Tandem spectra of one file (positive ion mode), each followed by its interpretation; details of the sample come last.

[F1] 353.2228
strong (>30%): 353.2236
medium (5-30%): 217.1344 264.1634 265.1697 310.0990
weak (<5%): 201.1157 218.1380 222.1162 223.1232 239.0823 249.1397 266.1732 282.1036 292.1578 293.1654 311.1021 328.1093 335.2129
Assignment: Best ion formula, uncertain: C22H29N2O2+. (p = 0.53). Eluted at 1221 s.
Fragment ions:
201.1157 = C13H15NO+•
217.1344 = C13H17N2O+
223.1232 = C15H15N2+
239.0823 = C14H11N2O2+
249.1397 = C17H17N2+
264.1634 = C18H20N2+•
265.1697 = C18H21N2+ loss of C4H8O2
293.1654 = C19H21N2O+ loss of C3H8O
335.2129 = C22H27N2O+ loss of H2O
353.2236 = precursor

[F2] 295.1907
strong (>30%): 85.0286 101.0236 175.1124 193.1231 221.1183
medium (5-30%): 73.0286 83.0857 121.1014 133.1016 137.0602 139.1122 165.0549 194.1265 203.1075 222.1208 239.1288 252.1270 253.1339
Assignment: Ion C17H27O4+, likely [M+H]+ of C17H26O4; structure open. (p = 0.85). Eluted at 1222 s.
Fragment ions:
73.0286 = C3H5O2+
83.0857 = C6H11+
85.0286 = C4H5O2+
101.0236 = C4H5O3+
121.1014 = C9H13+
133.1016 = C10H13+
137.0602 = C8H9O2+
139.1122 = C9H15O+
165.0549 = C9H9O3+
175.1124 = C12H15O+
193.1231 = C12H17O2+
221.1183 = C13H17O3+ loss of C4H10O
239.1288 = C13H19O4+ loss of C4H8

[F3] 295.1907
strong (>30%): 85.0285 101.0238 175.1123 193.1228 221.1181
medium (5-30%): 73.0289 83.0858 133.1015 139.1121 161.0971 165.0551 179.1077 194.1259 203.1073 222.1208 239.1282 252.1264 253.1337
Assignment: Ion C17H27O4+, likely [M+H]+ of C17H26O4; structure open. (p = 0.85). Eluted at 1224 s.
Fragment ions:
73.0289 = C3H5O2+
83.0858 = C6H11+
85.0285 = C4H5O2+
101.0238 = C4H5O3+
133.1015 = C10H13+
139.1121 = C9H15O+
161.0971 = C11H13O+
165.0551 = C9H9O3+
175.1123 = C12H15O+
179.1077 = C11H15O2+
193.1228 = C12H17O2+
221.1181 = C13H17O3+ loss of C4H10O
239.1282 = C13H19O4+ loss of C4H8

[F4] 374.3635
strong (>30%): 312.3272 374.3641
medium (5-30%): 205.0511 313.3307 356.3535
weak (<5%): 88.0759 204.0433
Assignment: [M+H]+ of C22H47NO3; a weak lead is 2-[hexadecyl-[2-(2-hydroxyethoxy)ethyl]amino]ethanol, CCCCCCCCCCCCCCCCN(CCO)CCOCCO or something close to it. (p = 0.58). Eluted at 1227 s.
Fragment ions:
88.0759 = C4H10NO+
312.3272 = C20H42NO+ loss of C2H6O2
356.3535 = C22H46NO2+ loss of H2O
374.3641 = precursor
Possible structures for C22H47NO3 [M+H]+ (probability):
0.58 2-[hexadecyl-[2-(2-hydroxyethoxy)ethyl]amino]ethanol, CCCCCCCCCCCCCCCCN(CCO)CCOCCO
0.42 none of these

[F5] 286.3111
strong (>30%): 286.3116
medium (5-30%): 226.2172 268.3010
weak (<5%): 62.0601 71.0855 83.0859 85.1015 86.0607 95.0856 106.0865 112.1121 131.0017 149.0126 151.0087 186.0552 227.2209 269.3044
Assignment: Ion C18H40NO+, likely [M+H]+ of C18H39NO; structure open. (p = 0.86). Eluted at 1230 s.
Fragment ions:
62.0601 = C2H8NO+
71.0855 = C5H11+
83.0859 = C6H11+
85.1015 = C6H13+
95.0856 = C7H11+
112.1121 = C7H14N+
268.3010 = C18H38N+ loss of H2O
286.3116 = precursor

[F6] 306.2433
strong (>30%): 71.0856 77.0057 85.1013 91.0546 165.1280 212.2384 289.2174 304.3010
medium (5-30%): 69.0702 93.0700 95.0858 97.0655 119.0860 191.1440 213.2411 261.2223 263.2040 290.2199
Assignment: Best ion formula, uncertain: C19H32NO2+. (p = 0.82). Eluted at 1232 s.
Fragment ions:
69.0702 = C5H9+
71.0856 = C5H11+
85.1013 = C6H13+
91.0546 = C7H7+
93.0700 = C7H9+
95.0858 = C7H11+
97.0655 = C6H9O+
119.0860 = C9H11+
165.1280 = C11H17O+
191.1440 = C13H19O+
261.2223 = C18H29O+ loss of CH3NO
289.2174 = C19H29O2+ loss of NH3

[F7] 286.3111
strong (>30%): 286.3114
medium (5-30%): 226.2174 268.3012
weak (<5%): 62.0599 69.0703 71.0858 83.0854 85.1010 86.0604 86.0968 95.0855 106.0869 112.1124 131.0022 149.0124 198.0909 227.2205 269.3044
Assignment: Ion C18H40NO+, likely [M+H]+ of C18H39NO; structure open. Eluted at 1232 s.

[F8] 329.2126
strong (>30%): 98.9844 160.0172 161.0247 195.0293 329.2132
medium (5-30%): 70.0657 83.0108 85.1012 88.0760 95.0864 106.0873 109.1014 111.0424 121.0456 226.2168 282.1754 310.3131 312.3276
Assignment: Ion formula C16H34NaO3S+; adduct and structure open. This scan alone may not settle the call. Eluted at 1233 s.

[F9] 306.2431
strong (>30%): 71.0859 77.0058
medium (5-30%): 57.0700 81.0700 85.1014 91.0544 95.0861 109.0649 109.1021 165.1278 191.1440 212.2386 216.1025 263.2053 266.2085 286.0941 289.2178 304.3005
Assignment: Best ion formula, uncertain: C19H32NO2+. (p = 0.82). Eluted at 1233 s.
Fragment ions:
57.0700 = C4H9+
71.0859 = C5H11+
81.0700 = C6H9+
85.1014 = C6H13+
91.0544 = C7H7+
95.0861 = C7H11+
109.0649 = C7H9O+
109.1021 = C8H13+
165.1278 = C11H17O+
191.1440 = C13H19O+
289.2178 = C19H29O2+ loss of NH3

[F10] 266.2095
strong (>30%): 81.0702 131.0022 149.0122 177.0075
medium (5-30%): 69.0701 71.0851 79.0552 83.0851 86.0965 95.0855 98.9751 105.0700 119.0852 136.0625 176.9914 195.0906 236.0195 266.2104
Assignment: Ion formula C14H29NNaO2+; adduct and structure open. This ion alone may not settle the call. Some main peaks are unassigned, so the spectrum may be mixed. Eluted at 1239 s.

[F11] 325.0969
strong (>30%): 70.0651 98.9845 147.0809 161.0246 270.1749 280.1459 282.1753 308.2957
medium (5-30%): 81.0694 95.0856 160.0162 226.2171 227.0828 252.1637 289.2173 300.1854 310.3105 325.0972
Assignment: By mass alone: 95.0856 C7H11+, 81.0694 C6H9+, 70.0651 C4H8N+. Commonly read as 70.0651 (proline immonium), though other structures fit. Eluted at 1240 s.

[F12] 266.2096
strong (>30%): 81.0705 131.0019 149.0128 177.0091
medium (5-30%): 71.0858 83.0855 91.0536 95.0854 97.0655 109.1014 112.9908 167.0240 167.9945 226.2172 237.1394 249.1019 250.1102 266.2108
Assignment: Ion formula C14H29NNaO2+; adduct and structure open. This ion alone may not settle the call. Some main peaks are unassigned, so the spectrum may be mixed. Eluted at 1241 s.

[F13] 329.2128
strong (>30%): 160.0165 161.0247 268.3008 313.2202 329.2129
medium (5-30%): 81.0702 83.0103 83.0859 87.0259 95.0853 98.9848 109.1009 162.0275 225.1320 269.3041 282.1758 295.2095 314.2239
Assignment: Best ion formula, uncertain: C21H29O3+. The call may need more than this one scan. Eluted at 1243 s.

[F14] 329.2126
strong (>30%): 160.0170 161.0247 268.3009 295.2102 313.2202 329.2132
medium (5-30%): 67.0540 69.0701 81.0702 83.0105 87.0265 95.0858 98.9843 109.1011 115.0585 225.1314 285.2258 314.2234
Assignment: Best ion formula, uncertain: C16H34NaO3S+. This scan alone may not settle the call. (p = 0.70). Eluted at 1244 s.
Fragment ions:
67.0540 = C5H7+
69.0701 = C5H9+
81.0702 = C6H9+
83.0105 = C2H4NaO2+
87.0265 = C4H7S+
95.0858 = C7H11+
109.1011 = C8H13+
115.0585 = C6H11S+
161.0247 = C4H10NaO3S+
329.2132 = precursor
Possible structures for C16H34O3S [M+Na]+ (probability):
0.44 2-(2-dodecylsulfinylethoxy)ethanol, CCCCCCCCCCCCS(=O)CCOCCO
0.56 none of these

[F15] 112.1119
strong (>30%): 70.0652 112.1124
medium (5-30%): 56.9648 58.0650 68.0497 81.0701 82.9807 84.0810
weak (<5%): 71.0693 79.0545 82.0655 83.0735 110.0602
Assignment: Ion C7H14N+, likely [M+H]+ of C7H13N; structure open. (p = 0.86). Eluted at 1250 s.
Fragment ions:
58.0650 = C3H8N+ loss of C4H6
68.0497 = C4H6N+ loss of C3H8
70.0652 = C4H8N+ loss of C3H6
81.0701 = C6H9+ loss of CH5N
82.0655 = C5H8N+ loss of C2H6
84.0810 = C5H10N+ loss of C2H4
112.1124 = precursor

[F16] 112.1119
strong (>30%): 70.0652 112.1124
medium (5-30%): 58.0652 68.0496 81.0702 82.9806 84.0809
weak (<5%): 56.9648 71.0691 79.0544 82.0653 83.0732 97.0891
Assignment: Ion C7H14N+, likely [M+H]+ of C7H13N; structure open. (p = 0.86). Eluted at 1251 s.
Fragment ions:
58.0652 = C3H8N+ loss of C4H6
68.0496 = C4H6N+ loss of C3H8
70.0652 = C4H8N+ loss of C3H6
81.0702 = C6H9+ loss of CH5N
82.0653 = C5H8N+ loss of C2H6
84.0809 = C5H10N+ loss of C2H4
112.1124 = precursor

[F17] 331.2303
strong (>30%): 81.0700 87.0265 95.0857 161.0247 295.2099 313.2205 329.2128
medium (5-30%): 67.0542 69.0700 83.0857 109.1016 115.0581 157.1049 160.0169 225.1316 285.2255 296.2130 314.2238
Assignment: Ion C18H35O3S+, likely [M+H]+ of C18H34O3S; structure open. (p = 0.76). Eluted at 1252 s.
Fragment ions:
67.0542 = C5H7+
69.0700 = C5H9+
81.0700 = C6H9+
83.0857 = C6H11+
87.0265 = C4H7S+
95.0857 = C7H11+
109.1016 = C8H13+
115.0581 = C6H11S+
157.1049 = C9H17S+
285.2255 = C17H33OS+ loss of CH2O2
295.2099 = C18H31OS+ loss of 2 H2O
313.2205 = C18H33O2S+ loss of H2O
Possible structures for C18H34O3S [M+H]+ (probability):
0.07 O=C(O)CCCCCCCC1CCC(CCCCCCO)S1 (in silico)
0.04 8-[3-[(2R)-2-hydroxyoctyl]thiiran-2-yl]octanoic acid, CCCCCCC(O)CC1SC1CCCCCCCC(=O)O
0.89 none of these

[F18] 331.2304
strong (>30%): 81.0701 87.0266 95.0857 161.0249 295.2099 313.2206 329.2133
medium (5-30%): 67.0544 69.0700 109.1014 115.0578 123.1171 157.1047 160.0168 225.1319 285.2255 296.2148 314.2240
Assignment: Ion C18H35O3S+, likely [M+H]+ of C18H34O3S; structure open. (p = 0.77). Eluted at 1254 s.
Fragment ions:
67.0544 = C5H7+
69.0700 = C5H9+
81.0701 = C6H9+
87.0266 = C4H7S+
95.0857 = C7H11+
109.1014 = C8H13+
115.0578 = C6H11S+
123.1171 = C9H15+
157.1047 = C9H17S+
285.2255 = C17H33OS+ loss of CH2O2
295.2099 = C18H31OS+ loss of 2 H2O
313.2206 = C18H33O2S+ loss of H2O
Possible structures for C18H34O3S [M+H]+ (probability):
0.07 O=C(O)CCCCCCCC1CCC(CCCCCCO)S1 (in silico)
0.04 8-[3-[(2R)-2-hydroxyoctyl]thiiran-2-yl]octanoic acid, CCCCCCC(O)CC1SC1CCCCCCCC(=O)O
0.89 none of these

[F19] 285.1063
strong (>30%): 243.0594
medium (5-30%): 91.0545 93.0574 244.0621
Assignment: Precursor loses C3H6 to 243.0594. By mass alone: 91.0545 C7H7+. Commonly read as 91.0545 (benzyl or tropylium), though other structures fit. Formula candidates: C16H17N2OS+ 0.38. Eluted at 1258 s.

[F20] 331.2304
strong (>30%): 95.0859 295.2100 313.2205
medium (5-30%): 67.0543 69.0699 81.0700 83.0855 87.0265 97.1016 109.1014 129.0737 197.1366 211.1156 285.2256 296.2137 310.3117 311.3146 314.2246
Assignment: Ion C18H35O3S+, likely [M+H]+ of C18H34O3S; structure open. (p = 0.78). Eluted at 1260 s.
Fragment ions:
67.0543 = C5H7+
69.0699 = C5H9+
81.0700 = C6H9+
83.0855 = C6H11+
87.0265 = C4H7S+
95.0859 = C7H11+
97.1016 = C7H13+
109.1014 = C8H13+
129.0737 = C7H13S+
197.1366 = C12H21S+
285.2256 = C17H33OS+ loss of CH2O2
295.2100 = C18H31OS+ loss of 2 H2O
313.2205 = C18H33O2S+ loss of H2O
Possible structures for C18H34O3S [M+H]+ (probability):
0.07 O=C(O)CCCCCCCC1CCC(CCCCCCO)S1 (in silico)
0.04 8-[3-[(2R)-2-hydroxyoctyl]thiiran-2-yl]octanoic acid, CCCCCCC(O)CC1SC1CCCCCCCC(=O)O
0.89 none of these

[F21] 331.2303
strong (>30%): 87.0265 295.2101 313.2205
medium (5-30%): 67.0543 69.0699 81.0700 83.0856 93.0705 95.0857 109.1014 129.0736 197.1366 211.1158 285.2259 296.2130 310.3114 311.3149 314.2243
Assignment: Ion C18H35O3S+, likely [M+H]+ of C18H34O3S; structure open. (p = 0.78). Eluted at 1261 s.
Fragment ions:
67.0543 = C5H7+
69.0699 = C5H9+
81.0700 = C6H9+
83.0856 = C6H11+
87.0265 = C4H7S+
93.0705 = C7H9+
95.0857 = C7H11+
109.1014 = C8H13+
129.0736 = C7H13S+
197.1366 = C12H21S+
285.2259 = C17H33OS+ loss of CH2O2
295.2101 = C18H31OS+ loss of 2 H2O
313.2205 = C18H33O2S+ loss of H2O
Possible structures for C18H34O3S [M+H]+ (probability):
0.07 O=C(O)CCCCCCCC1CCC(CCCCCCO)S1 (in silico)
0.04 8-[3-[(2R)-2-hydroxyoctyl]thiiran-2-yl]octanoic acid, CCCCCCC(O)CC1SC1CCCCCCCC(=O)O
0.89 none of these

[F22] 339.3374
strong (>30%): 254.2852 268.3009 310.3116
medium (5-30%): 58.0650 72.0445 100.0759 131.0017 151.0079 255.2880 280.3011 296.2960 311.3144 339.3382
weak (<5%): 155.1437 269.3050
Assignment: Ion C21H43N2O+, likely [M+H]+ of C21H42N2O; structure open. (p = 0.83). Eluted at 1262 s.
Fragment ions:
58.0650 = C3H8N+
72.0445 = C3H6NO+
100.0759 = C5H10NO+
155.1437 = C10H19O+
254.2852 = C17H36N+ loss of C4H7NO
268.3009 = C18H38N+ loss of C3H5NO
280.3011 = C19H38N+ loss of C2H5NO
296.2960 = C19H38NO+ loss of C2H5N
310.3116 = C20H40NO+ loss of CH3N
339.3382 = precursor

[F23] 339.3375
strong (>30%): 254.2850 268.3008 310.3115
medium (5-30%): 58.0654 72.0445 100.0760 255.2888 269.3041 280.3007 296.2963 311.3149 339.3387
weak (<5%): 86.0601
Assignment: Ion C21H43N2O+, likely [M+H]+ of C21H42N2O; structure open. (p = 0.83). Eluted at 1265 s.
Fragment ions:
58.0654 = C3H8N+
72.0445 = C3H6NO+
86.0601 = C4H8NO+
100.0760 = C5H10NO+
254.2850 = C17H36N+ loss of C4H7NO
268.3008 = C18H38N+ loss of C3H5NO
280.3007 = C19H38N+ loss of C2H5NO
296.2963 = C19H38NO+ loss of C2H5N
310.3115 = C20H40NO+ loss of CH3N
339.3387 = precursor

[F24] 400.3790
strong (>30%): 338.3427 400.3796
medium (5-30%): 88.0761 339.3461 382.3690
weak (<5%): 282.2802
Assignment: Likely CCCCCCCCC=CCCCCCCCCN(CCO)CCOCCO or a close isomer (C24H49NO3, [M+H]+). (p = 0.70). Eluted at 1267 s.
Fragment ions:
88.0761 = C4H10NO+
282.2802 = C18H36NO+
338.3427 = C22H44NO+ loss of C2H6O2
382.3690 = C24H48NO2+ loss of H2O
400.3796 = precursor
Possible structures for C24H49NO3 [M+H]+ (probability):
0.70 CCCCCCCCC=CCCCCCCCCN(CCO)CCOCCO
0.30 none of these

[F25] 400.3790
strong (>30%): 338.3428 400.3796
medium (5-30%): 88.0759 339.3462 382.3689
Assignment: Likely CCCCCCCCC=CCCCCCCCCN(CCO)CCOCCO or a close isomer (C24H49NO3, [M+H]+). (p = 0.70). Eluted at 1268 s.
Fragment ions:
88.0759 = C4H10NO+
338.3428 = C22H44NO+ loss of C2H6O2
382.3689 = C24H48NO2+ loss of H2O
400.3796 = precursor
Possible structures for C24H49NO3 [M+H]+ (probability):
0.70 CCCCCCCCC=CCCCCCCCCN(CCO)CCOCCO
0.30 none of these

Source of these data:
Instrument: maXis
Preparation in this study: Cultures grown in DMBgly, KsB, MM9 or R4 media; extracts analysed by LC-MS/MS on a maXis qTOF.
Run type: medium control
Medium: R4
Study: Dataset Creation from GNPS Molcular Networking - Pseudomonas, streptomycetes, and Nocardia spp.
